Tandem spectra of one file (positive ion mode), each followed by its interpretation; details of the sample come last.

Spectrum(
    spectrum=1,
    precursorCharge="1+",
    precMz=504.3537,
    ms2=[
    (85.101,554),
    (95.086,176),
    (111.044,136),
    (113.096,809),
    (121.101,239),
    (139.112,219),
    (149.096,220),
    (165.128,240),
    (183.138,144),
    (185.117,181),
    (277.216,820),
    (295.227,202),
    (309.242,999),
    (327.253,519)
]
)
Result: Likely formula C26H46O8 ([M+NH4]+, ion C26H50NO8+). (p = 0.87). Retention 625 s.
Annotated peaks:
m/z 85.101 C6H13+
m/z 95.086 C7H11+
m/z 111.044 C6H7O2+
m/z 113.096 C7H13O+
m/z 121.101 C9H13+
m/z 139.112 C9H15O+
m/z 149.096 C10H13O+
m/z 165.128 C11H17O+
m/z 183.138 C11H19O2+
m/z 185.117 C10H17O3+
m/z 277.216 C18H29O2+
m/z 295.227 C18H31O3+
m/z 309.242 C19H33O3+
m/z 327.253 C19H35O4+

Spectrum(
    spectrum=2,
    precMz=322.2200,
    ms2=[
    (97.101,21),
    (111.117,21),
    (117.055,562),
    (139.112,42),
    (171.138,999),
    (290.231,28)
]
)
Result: By mass alone: 117.055 C5H9O3+. Retention 594 s.

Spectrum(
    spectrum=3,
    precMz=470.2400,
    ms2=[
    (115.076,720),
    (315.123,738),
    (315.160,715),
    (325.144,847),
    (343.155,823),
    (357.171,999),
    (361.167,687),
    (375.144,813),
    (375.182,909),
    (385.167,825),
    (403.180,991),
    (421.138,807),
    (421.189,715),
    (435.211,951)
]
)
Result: Likely formula C23H32O9 ([M+NH4]+, ion C23H36NO9+). Retention 444 s.

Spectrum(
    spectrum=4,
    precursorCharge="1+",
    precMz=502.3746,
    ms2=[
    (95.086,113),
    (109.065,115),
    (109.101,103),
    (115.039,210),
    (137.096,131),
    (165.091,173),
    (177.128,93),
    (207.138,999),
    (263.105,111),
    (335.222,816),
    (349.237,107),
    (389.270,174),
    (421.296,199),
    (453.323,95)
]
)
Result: Likely formula C27H48O7 ([M+NH4]+, ion C27H52NO7+). This scan alone may not settle the call. (p = 0.79). Retention 662 s.
Annotated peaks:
m/z 95.086 C7H11+
m/z 109.065 C7H9O+
m/z 109.101 C8H13+
m/z 115.039 C5H7O3+
m/z 137.096 C9H13O+
m/z 165.091 C10H13O2+
m/z 177.128 C12H17O+
m/z 207.138 C13H19O2+
m/z 389.270 C24H37O4+
m/z 421.296 C25H41O5+
m/z 453.323 C26H45O6+

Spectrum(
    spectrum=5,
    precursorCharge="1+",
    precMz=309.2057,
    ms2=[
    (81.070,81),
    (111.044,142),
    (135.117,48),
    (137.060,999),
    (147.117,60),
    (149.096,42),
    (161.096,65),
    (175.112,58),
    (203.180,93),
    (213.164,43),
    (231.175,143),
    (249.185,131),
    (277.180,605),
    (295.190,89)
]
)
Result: Likely formula C18H28O4 ([M+H]+, ion C18H29O4+). (p = 0.80). Retention 600 s.
Annotated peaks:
m/z 81.070 C6H9+
m/z 111.044 C6H7O2+
m/z 135.117 C10H15+
m/z 137.060 C8H9O2+
m/z 147.117 C11H15+
m/z 149.096 C10H13O+
m/z 161.096 C11H13O+
m/z 175.112 C12H15O+
m/z 203.180 C15H23+
m/z 213.164 C16H21+
m/z 231.175 C16H23O+
m/z 249.185 C16H25O2+
m/z 277.180 C17H25O3+
m/z 295.190 C17H27O4+

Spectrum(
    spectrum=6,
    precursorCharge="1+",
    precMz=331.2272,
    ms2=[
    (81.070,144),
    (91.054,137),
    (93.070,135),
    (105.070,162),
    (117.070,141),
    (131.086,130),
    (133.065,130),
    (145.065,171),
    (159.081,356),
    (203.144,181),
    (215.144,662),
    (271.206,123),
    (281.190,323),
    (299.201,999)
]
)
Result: Tentatively CCCCCC=CC=C1C=CC(=O)C1CC=CCCCC(=O)OC or a related isomer (C21H30O3, [M+H]+). (p = 0.51). Retention 648 s.
Structure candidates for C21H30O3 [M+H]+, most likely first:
CCCCCC=CC=C1C=CC(=O)C1CC=CCCCC(=O)OC 0.13
something else 0.87
Annotated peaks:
m/z 81.070 C6H9+
m/z 91.054 C7H7+
m/z 93.070 C7H9+
m/z 105.070 C8H9+
m/z 117.070 C9H9+
m/z 131.086 C10H11+
m/z 133.065 C9H9O+
m/z 145.065 C10H9O+
m/z 159.081 C11H11O+
m/z 203.144 C14H19O+
m/z 215.144 C15H19O+
m/z 271.206 C19H27O+
m/z 281.190 C20H25O+
m/z 299.201 C20H27O2+

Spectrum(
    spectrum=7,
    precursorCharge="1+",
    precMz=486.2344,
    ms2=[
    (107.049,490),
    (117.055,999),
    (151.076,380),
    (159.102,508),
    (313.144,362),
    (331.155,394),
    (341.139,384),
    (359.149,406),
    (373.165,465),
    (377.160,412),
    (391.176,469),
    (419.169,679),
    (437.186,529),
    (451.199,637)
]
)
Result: By mass alone: 159.102 C8H15O3+, 151.076 C9H11O2+, 117.055 C5H9O3+, 107.049 C7H7O+. Retention 448 s.

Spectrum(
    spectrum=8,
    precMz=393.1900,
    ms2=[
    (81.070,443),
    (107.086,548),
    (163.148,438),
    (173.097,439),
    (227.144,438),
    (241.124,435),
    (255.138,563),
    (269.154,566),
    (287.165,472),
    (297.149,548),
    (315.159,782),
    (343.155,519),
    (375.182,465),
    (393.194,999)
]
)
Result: Likely formula C21H28O7 ([M+H]+, ion C21H29O7+). (p = 0.84). Retention 469 s.
Annotated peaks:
m/z 81.070 C6H9+
m/z 107.086 C8H11+
m/z 163.148 C12H19+
m/z 173.097 C12H13O+
m/z 227.144 C16H19O+
m/z 255.138 C17H19O2+
m/z 269.154 C18H21O2+
m/z 287.165 C18H23O3+
m/z 297.149 C19H21O3+
m/z 315.159 C19H23O4+
m/z 343.155 C20H23O5+
m/z 375.182 C21H27O6+
m/z 393.194 C21H29O7+ precursor

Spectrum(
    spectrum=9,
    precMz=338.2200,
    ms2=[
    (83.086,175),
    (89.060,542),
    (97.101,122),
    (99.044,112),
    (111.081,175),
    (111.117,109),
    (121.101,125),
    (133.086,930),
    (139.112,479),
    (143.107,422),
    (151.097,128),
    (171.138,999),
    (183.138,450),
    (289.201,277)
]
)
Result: By mass alone: 171.138 C10H19O2+, 143.107 C8H15O2+, 139.112 C9H15O+, 133.086 C6H13O3+, 121.101 C9H13+, 111.117 C8H15+, 111.081 C7H11O+, 99.044 C5H7O2+, 97.101 C7H13+, 89.060 C4H9O2+, 83.086 C6H11+. Commonly read as 133.086 (polyethylene glycol unit), 89.060 (polyethylene glycol unit), though other structures fit. Retention 494 s.

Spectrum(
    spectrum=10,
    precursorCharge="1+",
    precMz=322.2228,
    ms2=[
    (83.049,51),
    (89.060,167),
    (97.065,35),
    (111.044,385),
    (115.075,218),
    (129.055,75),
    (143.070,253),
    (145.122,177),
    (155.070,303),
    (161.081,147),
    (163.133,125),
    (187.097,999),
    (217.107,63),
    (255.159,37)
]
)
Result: Composition C15H32NO6+; not identified further. (p = 1.00). Retention 561 s.
Annotated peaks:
m/z 83.049 C5H7O+
m/z 89.060 C4H9O2+
m/z 111.044 C6H7O2+
m/z 115.075 C6H11O2+
m/z 129.055 C6H9O3+
m/z 143.070 C7H11O3+
m/z 145.122 C8H17O2+
m/z 155.070 C8H11O3+
m/z 161.081 C7H13O4+
m/z 163.133 C8H19O3+

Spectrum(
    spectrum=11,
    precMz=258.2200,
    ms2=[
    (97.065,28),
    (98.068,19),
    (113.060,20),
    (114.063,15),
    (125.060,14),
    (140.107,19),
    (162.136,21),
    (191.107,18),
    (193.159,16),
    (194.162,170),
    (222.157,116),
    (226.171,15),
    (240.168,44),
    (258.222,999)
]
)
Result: No annotation. Retention 480 s.

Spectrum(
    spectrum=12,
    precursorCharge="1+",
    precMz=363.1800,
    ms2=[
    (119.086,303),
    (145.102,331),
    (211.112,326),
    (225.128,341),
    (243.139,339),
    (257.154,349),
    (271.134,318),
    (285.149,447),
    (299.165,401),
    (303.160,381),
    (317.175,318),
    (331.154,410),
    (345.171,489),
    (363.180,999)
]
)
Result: Likely formula C20H26O6 ([M+H]+, ion C20H27O6+). (p = 0.85). Retention 461 s.
Annotated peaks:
m/z 119.086 C9H11+
m/z 145.102 C11H13+
m/z 211.112 C15H15O+
m/z 225.128 C16H17O+
m/z 243.139 C16H19O2+
m/z 257.154 C17H21O2+
m/z 271.134 C17H19O3+
m/z 285.149 C18H21O3+
m/z 299.165 C19H23O3+
m/z 303.160 C18H23O4+
m/z 317.175 C19H25O4+
m/z 331.154 C19H23O5+
m/z 345.171 C20H25O5+
m/z 363.180 C20H27O6+ precursor

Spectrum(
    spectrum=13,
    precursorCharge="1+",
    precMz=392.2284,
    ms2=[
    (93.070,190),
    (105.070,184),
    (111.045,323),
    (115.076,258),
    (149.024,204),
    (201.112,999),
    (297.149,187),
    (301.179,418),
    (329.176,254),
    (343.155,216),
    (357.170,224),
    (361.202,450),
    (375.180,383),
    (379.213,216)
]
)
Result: Likely formula C18H30O8 ([M+NH4]+, ion C18H34NO8+). (p = 0.71). Retention 552 s.
Annotated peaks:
m/z 93.070 C7H9+
m/z 105.070 C8H9+
m/z 111.045 C6H7O2+
m/z 115.076 C6H11O2+
m/z 149.024 C8H5O3+
m/z 201.112 C10H17O4+

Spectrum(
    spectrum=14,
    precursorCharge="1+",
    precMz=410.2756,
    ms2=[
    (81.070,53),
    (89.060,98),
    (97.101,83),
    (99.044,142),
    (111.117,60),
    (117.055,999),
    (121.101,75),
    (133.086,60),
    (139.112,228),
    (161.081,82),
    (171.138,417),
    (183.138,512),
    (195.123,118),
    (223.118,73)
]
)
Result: Likely formula C19H36O8 ([M+NH4]+, ion C19H40NO8+). (p = 0.88). Retention 575 s.
Annotated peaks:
m/z 81.070 C6H9+
m/z 89.060 C4H9O2+
m/z 97.101 C7H13+
m/z 99.044 C5H7O2+
m/z 111.117 C8H15+
m/z 117.055 C5H9O3+
m/z 121.101 C9H13+
m/z 133.086 C6H13O3+
m/z 139.112 C9H15O+
m/z 161.081 C7H13O4+
m/z 171.138 C10H19O2+
m/z 183.138 C11H19O2+
m/z 195.123 C8H19O5+
m/z 223.118 C9H19O6+

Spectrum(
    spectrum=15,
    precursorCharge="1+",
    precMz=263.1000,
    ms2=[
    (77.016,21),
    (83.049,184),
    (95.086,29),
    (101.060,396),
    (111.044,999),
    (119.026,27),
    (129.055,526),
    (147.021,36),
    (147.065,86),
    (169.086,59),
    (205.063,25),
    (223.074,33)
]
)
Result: By mass alone: 169.086 C9H13O3+, 147.065 C6H11O4+, 129.055 C6H9O3+, 111.044 C6H7O2+, 101.060 C5H9O2+, 83.049 C5H7O+. Retention 445 s.

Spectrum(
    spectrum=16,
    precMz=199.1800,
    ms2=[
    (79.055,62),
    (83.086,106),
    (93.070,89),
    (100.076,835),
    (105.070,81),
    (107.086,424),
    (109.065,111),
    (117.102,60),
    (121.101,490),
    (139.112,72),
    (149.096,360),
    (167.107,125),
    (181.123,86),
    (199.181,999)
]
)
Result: Likely formula C11H22N2O ([M+H]+, ion C11H23N2O+). (p = 0.87). Retention 456 s.
Annotated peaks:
m/z 79.055 C6H7+
m/z 83.086 C6H11+
m/z 93.070 C7H9+
m/z 100.076 C5H10NO+
m/z 105.070 C8H9+
m/z 107.086 C8H11+
m/z 109.065 C7H9O+
m/z 117.102 C5H13N2O+
m/z 121.101 C9H13+
m/z 139.112 C9H15O+
m/z 199.181 C11H23N2O+ precursor

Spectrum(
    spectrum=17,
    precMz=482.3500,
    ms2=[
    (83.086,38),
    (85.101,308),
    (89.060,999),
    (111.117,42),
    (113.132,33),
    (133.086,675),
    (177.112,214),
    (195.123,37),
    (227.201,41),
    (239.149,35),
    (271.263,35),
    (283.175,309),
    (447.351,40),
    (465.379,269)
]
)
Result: By mass alone: 133.086 C6H13O3+, 89.060 C4H9O2+, 85.101 C6H13+. Commonly read as 133.086 (polyethylene glycol unit), 89.060 (polyethylene glycol unit), though other structures fit. Retention 652 s.

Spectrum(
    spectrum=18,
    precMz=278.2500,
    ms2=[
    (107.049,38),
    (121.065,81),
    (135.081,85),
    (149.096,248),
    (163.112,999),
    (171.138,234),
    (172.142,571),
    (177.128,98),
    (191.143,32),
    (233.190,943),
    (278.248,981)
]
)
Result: By mass alone: 163.112 C11H15O+, 149.096 C10H13O+, 135.081 C9H11O+. Retention 518 s.

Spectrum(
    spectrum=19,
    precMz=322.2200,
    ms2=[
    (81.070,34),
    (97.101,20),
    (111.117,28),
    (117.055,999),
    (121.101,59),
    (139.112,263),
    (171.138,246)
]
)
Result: By mass alone: 139.112 C9H15O+, 121.101 C9H13+, 117.055 C5H9O3+. Retention 587 s.

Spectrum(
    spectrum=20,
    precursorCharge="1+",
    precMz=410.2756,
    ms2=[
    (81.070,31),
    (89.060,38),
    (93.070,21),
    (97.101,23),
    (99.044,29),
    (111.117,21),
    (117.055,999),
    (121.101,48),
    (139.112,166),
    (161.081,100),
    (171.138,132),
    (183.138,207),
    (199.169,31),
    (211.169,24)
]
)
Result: Likely formula C19H36O8 ([M+NH4]+, ion C19H40NO8+). (p = 0.87). Retention 583 s.
Annotated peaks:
m/z 117.055 C5H9O3+
m/z 121.101 C9H13+
m/z 139.112 C9H15O+
m/z 161.081 C7H13O4+
m/z 171.138 C10H19O2+
m/z 183.138 C11H19O2+

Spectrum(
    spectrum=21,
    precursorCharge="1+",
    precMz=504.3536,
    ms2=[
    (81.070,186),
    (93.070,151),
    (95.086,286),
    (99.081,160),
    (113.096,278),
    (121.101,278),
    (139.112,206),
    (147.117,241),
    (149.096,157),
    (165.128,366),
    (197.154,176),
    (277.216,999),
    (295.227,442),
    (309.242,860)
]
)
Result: Likely formula C26H46O8 ([M+NH4]+, ion C26H50NO8+). (p = 0.88). Retention 639 s.
Annotated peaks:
m/z 81.070 C6H9+
m/z 93.070 C7H9+
m/z 95.086 C7H11+
m/z 99.081 C6H11O+
m/z 113.096 C7H13O+
m/z 121.101 C9H13+
m/z 139.112 C9H15O+
m/z 147.117 C11H15+
m/z 149.096 C10H13O+
m/z 165.128 C11H17O+
m/z 197.154 C12H21O2+
m/z 277.216 C18H29O2+
m/z 295.227 C18H31O3+
m/z 309.242 C19H33O3+

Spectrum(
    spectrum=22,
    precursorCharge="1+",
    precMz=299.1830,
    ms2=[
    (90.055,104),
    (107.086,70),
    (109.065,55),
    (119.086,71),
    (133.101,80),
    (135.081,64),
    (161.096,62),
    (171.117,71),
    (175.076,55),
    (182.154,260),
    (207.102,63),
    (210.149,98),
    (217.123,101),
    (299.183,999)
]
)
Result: Likely formula C14H28O5 ([M+Na]+, ion C14H28NaO5+). Another ion of the same compound would help confirm this. (p = 0.89). Retention 520 s.
Annotated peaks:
m/z 107.086 C8H11+
m/z 109.065 C7H9O+
m/z 119.086 C9H11+
m/z 133.101 C10H13+
m/z 135.081 C9H11O+
m/z 161.096 C11H13O+
m/z 171.117 C13H15+
m/z 299.183 C14H28NaO5+ precursor

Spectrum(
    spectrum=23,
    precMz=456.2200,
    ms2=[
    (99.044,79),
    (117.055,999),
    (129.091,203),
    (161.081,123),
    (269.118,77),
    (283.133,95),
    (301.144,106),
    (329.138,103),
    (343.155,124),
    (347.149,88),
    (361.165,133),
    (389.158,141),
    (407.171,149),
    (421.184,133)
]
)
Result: Precursor loses H2O + NH3 to 421.184. By mass alone: 161.081 C7H13O4+, 129.091 C7H13O2+, 117.055 C5H9O3+, 99.044 C5H7O2+. Retention 460 s.

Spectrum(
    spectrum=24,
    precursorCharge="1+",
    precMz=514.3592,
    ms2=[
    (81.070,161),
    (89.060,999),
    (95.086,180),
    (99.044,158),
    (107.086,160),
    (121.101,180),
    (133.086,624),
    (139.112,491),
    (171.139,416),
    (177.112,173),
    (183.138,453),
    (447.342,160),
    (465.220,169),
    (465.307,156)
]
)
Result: Best ion formula, uncertain: C24H52NO10+. The call may need more than this one scan. (p = 0.65). Retention 526 s.
Structure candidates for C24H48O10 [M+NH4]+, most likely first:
CCCCCCCC(=O)OCCOCCOCCOCCOCCOCCOCCOCCO 0.36
CCCCC(CC)C(=O)OCCOCCOCCOCCOCCOCCOCCOCCO 0.03
something else 0.61
Annotated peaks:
m/z 81.070 C6H9+
m/z 89.060 C4H9O2+
m/z 95.086 C7H11+
m/z 99.044 C5H7O2+
m/z 107.086 C8H11+
m/z 121.101 C9H13+
m/z 133.086 C6H13O3+
m/z 139.112 C9H15O+
m/z 171.139 C10H19O2+
m/z 177.112 C8H17O4+
m/z 183.138 C11H19O2+
m/z 465.307 C23H45O9+

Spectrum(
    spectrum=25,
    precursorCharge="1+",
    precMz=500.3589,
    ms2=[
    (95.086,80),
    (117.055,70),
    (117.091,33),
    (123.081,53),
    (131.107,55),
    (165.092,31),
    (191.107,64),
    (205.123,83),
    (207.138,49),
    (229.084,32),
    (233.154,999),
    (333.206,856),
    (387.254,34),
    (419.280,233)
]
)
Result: Best ion formula, uncertain: C27H50NO7+. This scan alone may not settle the call. (p = 0.87). Retention 659 s.
Annotated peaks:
m/z 95.086 C7H11+
m/z 117.055 C5H9O3+
m/z 123.081 C8H11O+
m/z 131.107 C7H15O2+
m/z 191.107 C12H15O2+
m/z 205.123 C13H17O2+
m/z 207.138 C13H19O2+
m/z 233.154 C15H21O2+
m/z 419.280 C25H39O5+

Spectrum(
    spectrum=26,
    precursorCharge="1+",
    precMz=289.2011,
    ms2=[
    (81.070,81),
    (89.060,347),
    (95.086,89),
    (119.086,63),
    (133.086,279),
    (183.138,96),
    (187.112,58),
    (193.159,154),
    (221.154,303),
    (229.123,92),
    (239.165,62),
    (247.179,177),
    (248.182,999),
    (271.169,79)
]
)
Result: Best ion formula, uncertain: C15H29O5+. May be an in-source fragment. Retention 508 s.

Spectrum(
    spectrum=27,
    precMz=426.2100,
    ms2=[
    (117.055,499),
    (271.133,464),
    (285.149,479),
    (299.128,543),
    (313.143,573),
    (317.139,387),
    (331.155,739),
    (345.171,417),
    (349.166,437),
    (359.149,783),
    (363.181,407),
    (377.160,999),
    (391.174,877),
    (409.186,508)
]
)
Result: By mass alone: 117.055 C5H9O3+. Retention 460 s.

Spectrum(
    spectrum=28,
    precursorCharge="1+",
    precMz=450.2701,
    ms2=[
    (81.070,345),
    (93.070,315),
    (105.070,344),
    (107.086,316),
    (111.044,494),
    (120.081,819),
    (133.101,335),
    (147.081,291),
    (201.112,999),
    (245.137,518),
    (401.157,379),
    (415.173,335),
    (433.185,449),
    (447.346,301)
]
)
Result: Best ion formula, uncertain: C21H40NO9+. This scan alone may not settle the call. (p = 0.68). Retention 493 s.
Annotated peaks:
m/z 81.070 C6H9+
m/z 93.070 C7H9+
m/z 105.070 C8H9+
m/z 107.086 C8H11+
m/z 111.044 C6H7O2+
m/z 133.101 C10H13+
m/z 147.081 C10H11O+
m/z 201.112 C10H17O4+

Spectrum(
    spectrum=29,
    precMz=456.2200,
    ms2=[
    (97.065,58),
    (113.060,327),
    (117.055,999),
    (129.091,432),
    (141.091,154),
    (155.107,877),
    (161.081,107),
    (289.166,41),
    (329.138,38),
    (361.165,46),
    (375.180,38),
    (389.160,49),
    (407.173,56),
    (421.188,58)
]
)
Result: By mass alone: 161.081 C7H13O4+, 155.107 C9H15O2+, 141.091 C8H13O2+, 129.091 C7H13O2+, 117.055 C5H9O3+, 113.060 C6H9O2+, 97.065 C6H9O+. Retention 443 s.

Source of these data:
Source given for the study: environmental samples
Instrument: Q Exactive
Study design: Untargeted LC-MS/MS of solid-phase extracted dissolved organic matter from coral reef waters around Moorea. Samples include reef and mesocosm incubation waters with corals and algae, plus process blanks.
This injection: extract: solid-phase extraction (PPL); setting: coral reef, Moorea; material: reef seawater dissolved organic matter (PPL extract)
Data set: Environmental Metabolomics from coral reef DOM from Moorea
